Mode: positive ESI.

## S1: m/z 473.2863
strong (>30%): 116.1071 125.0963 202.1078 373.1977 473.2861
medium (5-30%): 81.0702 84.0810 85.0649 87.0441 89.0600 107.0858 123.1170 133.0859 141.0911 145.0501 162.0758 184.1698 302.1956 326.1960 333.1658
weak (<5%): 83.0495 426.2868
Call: Fragments with one fitting formula: 123.1170 C9H15+, 107.0858 C8H11+, 89.0600 C4H9O2+, 87.0441 C4H7O2+, 84.0810 C5H10N+, 81.0702 C6H9+. Commonly read as 89.0600 (polyethylene glycol unit), though other structures fit. Tentative formulas, best first: C23H41N2O8+, score 0.18. tR 2.4 min.

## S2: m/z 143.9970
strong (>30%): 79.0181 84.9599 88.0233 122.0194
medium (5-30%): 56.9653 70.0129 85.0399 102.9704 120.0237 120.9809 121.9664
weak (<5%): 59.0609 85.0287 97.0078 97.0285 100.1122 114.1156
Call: Fragments with one fitting formula: 79.0181 C5H3O+. tR 2.4 min.

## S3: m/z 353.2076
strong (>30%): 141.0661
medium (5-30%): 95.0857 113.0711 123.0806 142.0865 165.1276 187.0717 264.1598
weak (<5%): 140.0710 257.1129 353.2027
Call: Best ion formula, uncertain: C18H29N2O5+. A better scan would help confirm this. Estimated probability 0.88. tR 2.4 min.
Peak assignments: 95.0857 C7H11+; 113.0711 C5H9N2O+; 123.0806 C8H11O+; 141.0661 C6H9N2O2+; 142.0865 C7H12NO2+; 165.1276 C11H17O+; 187.0717 C7H11N2O4+; 264.1598 C15H22NO3+

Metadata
Source given for the study: environmental samples
Instrument: Q Exactive
Preparation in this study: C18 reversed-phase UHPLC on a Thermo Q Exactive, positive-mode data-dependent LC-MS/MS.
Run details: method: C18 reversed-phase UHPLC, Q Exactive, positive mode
Project: EMP 500 Metabolomics
